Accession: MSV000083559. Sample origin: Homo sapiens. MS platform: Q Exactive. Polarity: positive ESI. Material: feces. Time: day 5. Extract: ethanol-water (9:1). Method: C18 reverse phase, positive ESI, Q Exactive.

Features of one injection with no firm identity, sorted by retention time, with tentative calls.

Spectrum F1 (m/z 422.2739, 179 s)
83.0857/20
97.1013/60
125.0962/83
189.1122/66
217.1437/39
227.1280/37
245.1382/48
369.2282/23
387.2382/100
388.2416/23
Tentative composition C20H40NO8+.
Peak formulas, by exact mass: m/z 83.0857 C6H11+ | m/z 97.1013 C7H13+ | m/z 125.0962 C8H13O+ | m/z 189.1122 C9H17O4+ | m/z 217.1437 C11H21O4+ | m/z 227.1280 C12H19O4+ | m/z 245.1382 C12H21O5+ | m/z 369.2282 C20H33O6+ (loss of 2 H2O + NH3) | m/z 387.2382 C20H35O7+ (loss of H2O + NH3)

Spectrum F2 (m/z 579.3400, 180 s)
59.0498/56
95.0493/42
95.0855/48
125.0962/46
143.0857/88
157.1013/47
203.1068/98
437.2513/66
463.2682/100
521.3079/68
Fragments with one fitting formula: 157.1013 C12H13+, 143.0857 C11H11+, 95.0855 C7H11+, 59.0498 C3H7O+.

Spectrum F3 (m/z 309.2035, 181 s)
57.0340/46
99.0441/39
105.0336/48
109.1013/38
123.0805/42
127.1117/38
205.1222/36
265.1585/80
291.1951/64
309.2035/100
Fragments with one fitting formula: 109.1013 C8H13+, 57.0340 C3H5O+.

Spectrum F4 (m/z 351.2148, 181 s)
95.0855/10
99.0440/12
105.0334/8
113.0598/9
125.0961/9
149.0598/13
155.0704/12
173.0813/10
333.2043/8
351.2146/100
Likely formula C18H32O5 ([M+Na]+, ion C18H32NaO5+).
Peak formulas, by exact mass: m/z 95.0855 C7H11+ | m/z 99.0440 C5H7O2+ | m/z 105.0334 C7H5O+ | m/z 113.0598 C6H9O2+ | m/z 125.0961 C8H13O+ | m/z 149.0598 C9H9O2+ | m/z 155.0704 C8H11O3+ | m/z 173.0813 C8H13O4+ | m/z 333.2043 C18H30NaO4+ (loss of H2O) | m/z 351.2146 C18H32NaO5+ precursor

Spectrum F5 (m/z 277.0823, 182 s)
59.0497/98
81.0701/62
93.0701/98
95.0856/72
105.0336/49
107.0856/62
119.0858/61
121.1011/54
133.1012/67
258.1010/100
Fragments with one fitting formula: 133.1012 C10H13+, 121.1011 C9H13+, 119.0858 C9H11+, 107.0856 C8H11+, 95.0856 C7H11+, 93.0701 C7H9+, 81.0701 C6H9+, 59.0497 C3H7O+.

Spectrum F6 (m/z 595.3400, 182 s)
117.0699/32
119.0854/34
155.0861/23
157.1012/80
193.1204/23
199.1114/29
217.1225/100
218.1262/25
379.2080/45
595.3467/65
Fragments with one fitting formula: 157.1012 C12H13+, 155.0861 C12H11+, 119.0854 C9H11+, 117.0699 C9H9+.

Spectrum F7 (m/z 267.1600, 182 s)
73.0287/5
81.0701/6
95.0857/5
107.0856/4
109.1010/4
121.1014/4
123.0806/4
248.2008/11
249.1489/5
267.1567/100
Mass differences fit H2O to 249.1489, C6H10O4 to 121.1014. Fragments with one fitting formula: 121.1014 C9H13+, 109.1010 C8H13+, 107.0856 C8H11+, 95.0857 C7H11+, 81.0701 C6H9+, 73.0287 C3H5O2+.

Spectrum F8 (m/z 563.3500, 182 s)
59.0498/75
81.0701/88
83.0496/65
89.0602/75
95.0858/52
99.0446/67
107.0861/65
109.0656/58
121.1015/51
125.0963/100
Fragments with one fitting formula: 121.1015 C9H13+, 109.0656 C7H9O+, 107.0861 C8H11+, 99.0446 C5H7O2+, 95.0858 C7H11+, 89.0602 C4H9O2+, 83.0496 C5H7O+, 81.0701 C6H9+, 59.0498 C3H7O+.

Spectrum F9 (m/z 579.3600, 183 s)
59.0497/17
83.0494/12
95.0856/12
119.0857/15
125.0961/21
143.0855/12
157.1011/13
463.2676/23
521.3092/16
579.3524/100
Fragments with one fitting formula: 157.1011 C12H13+, 143.0855 C11H11+, 119.0857 C9H11+, 95.0856 C7H11+, 83.0494 C5H7O+, 59.0497 C3H7O+.

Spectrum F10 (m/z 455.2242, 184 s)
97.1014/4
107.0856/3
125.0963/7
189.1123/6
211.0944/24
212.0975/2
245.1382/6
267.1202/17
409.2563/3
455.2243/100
Tentative composition C21H36NaO9+.
Peak formulas, by exact mass: m/z 97.1014 C7H13+ | m/z 107.0856 C8H11+ | m/z 125.0963 C8H13O+ | m/z 189.1123 C9H17O4+ | m/z 211.0944 C9H16NaO4+ | m/z 245.1382 C12H21O5+ | m/z 267.1202 C12H20NaO5+ | m/z 455.2243 C21H36NaO9+ precursor

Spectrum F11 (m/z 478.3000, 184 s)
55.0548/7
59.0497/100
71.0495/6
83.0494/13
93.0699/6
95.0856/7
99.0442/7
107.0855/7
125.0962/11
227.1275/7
Likely formula C23H40O9 ([M+NH4]+, ion C23H44NO9+).
Peak formulas, by exact mass: m/z 55.0548 C4H7+ | m/z 59.0497 C3H7O+ | m/z 71.0495 C4H7O+ | m/z 83.0494 C5H7O+ | m/z 93.0699 C7H9+ | m/z 95.0856 C7H11+ | m/z 99.0442 C5H7O2+ | m/z 107.0855 C8H11+ | m/z 125.0962 C8H13O+ | m/z 227.1275 C12H19O4+

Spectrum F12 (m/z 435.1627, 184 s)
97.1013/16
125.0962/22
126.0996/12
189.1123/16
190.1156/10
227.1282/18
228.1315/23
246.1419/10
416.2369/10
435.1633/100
Likely formula C20H28O9 ([M+Na]+, ion C20H28NaO9+). Another ion of the same compound would help confirm this.
Peak formulas, by exact mass: m/z 97.1013 C7H13+ | m/z 125.0962 C8H13O+ | m/z 189.1123 C9H17O4+ | m/z 227.1282 C12H19O4+ | m/z 246.1419 C19H18+• | m/z 435.1633 C20H28NaO9+ precursor

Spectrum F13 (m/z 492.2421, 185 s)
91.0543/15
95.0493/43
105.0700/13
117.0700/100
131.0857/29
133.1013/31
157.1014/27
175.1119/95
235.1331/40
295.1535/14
Likely formula C22H34O11 ([M+NH4]+, ion C22H38NO11+).
Peak formulas, by exact mass: m/z 91.0543 C7H7+ | m/z 95.0493 C6H7O+ | m/z 105.0700 C8H9+ | m/z 117.0700 C9H9+ | m/z 131.0857 C10H11+ | m/z 133.1013 C10H13+ | m/z 157.1014 C12H13+ | m/z 175.1119 C12H15O+ | m/z 235.1331 C14H19O3+ | m/z 295.1535 C16H23O5+

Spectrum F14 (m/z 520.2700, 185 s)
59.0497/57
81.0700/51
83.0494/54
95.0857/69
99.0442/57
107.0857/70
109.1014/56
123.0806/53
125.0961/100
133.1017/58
Tentative formulas, best first: C31H38NO6+ (score 0.28, explains 100%). Fragments with one fitting formula: 133.1017 C10H13+, 109.1014 C8H13+, 107.0857 C8H11+, 95.0857 C7H11+, 83.0494 C5H7O+, 81.0700 C6H9+, 59.0497 C3H7O+.

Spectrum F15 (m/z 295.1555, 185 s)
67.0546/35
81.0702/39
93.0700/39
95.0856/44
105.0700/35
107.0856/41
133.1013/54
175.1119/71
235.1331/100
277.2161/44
Likely formula C16H22O5 ([M+H]+, ion C16H23O5+). A better scan would help confirm this.
Peak formulas, by exact mass: m/z 67.0546 C5H7+ | m/z 81.0702 C6H9+ | m/z 93.0700 C7H9+ | m/z 95.0856 C7H11+ | m/z 105.0700 C8H9+ | m/z 107.0856 C8H11+ | m/z 133.1013 C10H13+ | m/z 175.1119 C12H15O+ | m/z 235.1331 C14H19O3+ (loss of C2H4O2)

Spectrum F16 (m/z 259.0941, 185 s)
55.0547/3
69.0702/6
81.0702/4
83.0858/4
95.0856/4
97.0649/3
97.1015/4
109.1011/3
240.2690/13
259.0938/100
Likely formula C13H16O4 ([M+Na]+, ion C13H16NaO4+).
Peak formulas, by exact mass: m/z 55.0547 C4H7+ | m/z 69.0702 C5H9+ | m/z 81.0702 C6H9+ | m/z 83.0858 C6H11+ | m/z 95.0856 C7H11+ | m/z 97.0649 C6H9O+ | m/z 97.1015 C7H13+ | m/z 109.1011 C8H13+ | m/z 259.0938 C13H16NaO4+ precursor

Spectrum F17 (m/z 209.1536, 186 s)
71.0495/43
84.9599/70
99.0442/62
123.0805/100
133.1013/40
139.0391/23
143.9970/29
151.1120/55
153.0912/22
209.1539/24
Likely formula C13H20O2 ([M+H]+, ion C13H21O2+).
Candidates for C13H20O2 [M+H]+, with the chance of each: CC(=O)C=CC12OC1(C)CCCC2(C)C, p=11% | 3,5,5-trimethyl-4-(3-oxobutyl)cyclohex-2-en-1-one, CC(=O)CCC1C(C)=CC(=O)CC1(C)C, p=9% | none of these, p=80%
Peak formulas, by exact mass: m/z 71.0495 C4H7O+ | m/z 99.0442 C5H7O2+ | m/z 123.0805 C8H11O+ (loss of C5H10O) | m/z 133.1013 C10H13+ (loss of C3H8O2) | m/z 151.1120 C10H15O+ (loss of C3H6O) | m/z 153.0912 C9H13O2+ (loss of C4H8) | m/z 209.1539 C13H21O2+ precursor

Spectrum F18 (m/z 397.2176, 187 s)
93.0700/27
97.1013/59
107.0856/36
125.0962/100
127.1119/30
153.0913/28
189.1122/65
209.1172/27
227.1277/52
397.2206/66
Fragments with one fitting formula: 107.0856 C8H11+, 97.1013 C7H13+, 93.0700 C7H9+.

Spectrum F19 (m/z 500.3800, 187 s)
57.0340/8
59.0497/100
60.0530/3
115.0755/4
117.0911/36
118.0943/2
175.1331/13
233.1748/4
Likely PPG (8), CC(O)COC(C)COC(C)COC(C)COC(C)COC(C)COC(C)COC(C)CO (C24H50O9, [M+NH4]+). Likely class: Organooxygen compounds.
Candidates for C24H50O9 [M+NH4]+, with the chance of each: PPG (8), CC(O)COC(C)COC(C)COC(C)COC(C)COC(C)COC(C)COC(C)CO, p=72% | CC(O)COC(C)COC(C)COC(C)COCC(C)OCC(C)OCC(C)OCC(C)O, p=6% | none of these, p=22%
Peak formulas, by exact mass: m/z 57.0340 C3H5O+ | m/z 59.0497 C3H7O+ | m/z 117.0911 C6H13O2+ | m/z 175.1331 C9H19O3+

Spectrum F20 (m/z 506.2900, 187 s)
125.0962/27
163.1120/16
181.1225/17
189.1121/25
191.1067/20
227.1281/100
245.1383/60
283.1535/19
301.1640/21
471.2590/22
Not annotated.

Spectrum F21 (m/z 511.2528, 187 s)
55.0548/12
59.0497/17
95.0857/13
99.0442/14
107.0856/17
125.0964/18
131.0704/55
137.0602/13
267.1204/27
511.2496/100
Likely formula C24H40O10 ([M+Na]+, ion C24H40NaO10+). Another ion of the same compound would help confirm this.
Peak formulas, by exact mass: m/z 55.0548 C4H7+ | m/z 59.0497 C3H7O+ | m/z 95.0857 C7H11+ | m/z 99.0442 C5H7O2+ | m/z 107.0856 C8H11+ | m/z 125.0964 C8H13O+ | m/z 131.0704 C6H11O3+ | m/z 137.0602 C8H9O2+ | m/z 267.1204 C12H20NaO5+ | m/z 511.2496 C24H40NaO10+ precursor

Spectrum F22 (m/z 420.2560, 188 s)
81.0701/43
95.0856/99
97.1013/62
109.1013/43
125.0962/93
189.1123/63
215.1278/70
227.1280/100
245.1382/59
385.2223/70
Fragments with one fitting formula: 109.1013 C8H13+, 97.1013 C7H13+, 95.0856 C7H11+, 81.0701 C6H9+.

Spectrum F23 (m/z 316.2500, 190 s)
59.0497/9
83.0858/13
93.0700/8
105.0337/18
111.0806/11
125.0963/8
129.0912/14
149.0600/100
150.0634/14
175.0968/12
Tentative composition C17H34NO4+. A better scan would help confirm this.
Peak formulas, by exact mass: m/z 59.0497 C3H7O+ | m/z 83.0858 C6H11+ | m/z 93.0700 C7H9+ | m/z 105.0337 C7H5O+ | m/z 111.0806 C7H11O+ | m/z 125.0963 C8H13O+ | m/z 129.0912 C7H13O2+ | m/z 149.0600 C9H9O2+ | m/z 175.0968 C8H15O4+

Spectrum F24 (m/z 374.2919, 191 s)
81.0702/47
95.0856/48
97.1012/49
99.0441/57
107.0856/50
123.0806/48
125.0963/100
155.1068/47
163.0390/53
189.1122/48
Fragments with one fitting formula: 107.0856 C8H11+, 97.1012 C7H13+, 95.0856 C7H11+, 81.0702 C6H9+.

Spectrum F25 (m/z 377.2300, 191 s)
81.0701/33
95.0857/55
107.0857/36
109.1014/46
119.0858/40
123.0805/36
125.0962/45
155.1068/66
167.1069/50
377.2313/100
Tentative composition C22H33O5+. A better scan would help confirm this.
Peak formulas, by exact mass: m/z 81.0701 C6H9+ | m/z 95.0857 C7H11+ | m/z 107.0857 C8H11+ | m/z 109.1014 C8H13+ | m/z 119.0858 C9H11+ | m/z 123.0805 C8H11O+ | m/z 125.0962 C8H13O+ | m/z 155.1068 C9H15O2+ | m/z 167.1069 C10H15O2+ | m/z 377.2313 C22H33O5+ precursor

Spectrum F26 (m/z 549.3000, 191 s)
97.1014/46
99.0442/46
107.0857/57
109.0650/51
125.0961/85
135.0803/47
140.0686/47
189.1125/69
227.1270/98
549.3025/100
Tentative formulas, best first: C29H45N2O6S+ (score 0.11, explains 95%). Fragments with one fitting formula: 107.0857 C8H11+, 97.1014 C7H13+.

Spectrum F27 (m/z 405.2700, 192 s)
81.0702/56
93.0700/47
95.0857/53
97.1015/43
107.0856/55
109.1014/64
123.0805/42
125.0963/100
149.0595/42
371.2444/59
Fragments with one fitting formula: 109.1014 C8H13+, 107.0856 C8H11+, 97.1015 C7H13+, 95.0857 C7H11+, 93.0700 C7H9+, 81.0702 C6H9+.

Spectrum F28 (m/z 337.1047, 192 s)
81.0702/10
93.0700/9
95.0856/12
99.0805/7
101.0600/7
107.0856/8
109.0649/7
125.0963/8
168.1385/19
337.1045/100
Likely formula C18H18O5 ([M+Na]+, ion C18H18NaO5+).
Peak formulas, by exact mass: m/z 81.0702 C6H9+ | m/z 93.0700 C7H9+ | m/z 95.0856 C7H11+ | m/z 99.0805 C6H11O+ | m/z 101.0600 C5H9O2+ | m/z 107.0856 C8H11+ | m/z 109.0649 C7H9O+ | m/z 125.0963 C8H13O+ | m/z 337.1045 C18H18NaO5+ precursor

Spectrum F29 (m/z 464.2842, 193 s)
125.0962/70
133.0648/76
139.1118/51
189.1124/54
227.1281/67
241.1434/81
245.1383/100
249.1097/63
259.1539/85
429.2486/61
Tentative composition C22H42NO9+.
Peak formulas, by exact mass: m/z 125.0962 C8H13O+ | m/z 133.0648 C9H9O+ | m/z 139.1118 C9H15O+ | m/z 189.1124 C9H17O4+ | m/z 227.1281 C12H19O4+ | m/z 241.1434 C13H21O4+ | m/z 245.1383 C12H21O5+ | m/z 259.1539 C13H23O5+ | m/z 429.2486 C22H37O8+ (loss of H2O + NH3)

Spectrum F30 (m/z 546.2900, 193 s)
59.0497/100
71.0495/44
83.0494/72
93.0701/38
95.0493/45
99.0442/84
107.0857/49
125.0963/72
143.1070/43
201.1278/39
Tentative composition C24H45NNaO11+. Another ion of the same compound would help confirm this.
Peak formulas, by exact mass: m/z 59.0497 C3H7O+ | m/z 71.0495 C4H7O+ | m/z 83.0494 C5H7O+ | m/z 93.0701 C7H9+ | m/z 95.0493 C6H7O+ | m/z 99.0442 C5H7O2+ | m/z 107.0857 C8H11+ | m/z 125.0963 C8H13O+ | m/z 143.1070 C8H15O2+ | m/z 201.1278 C14H17O+
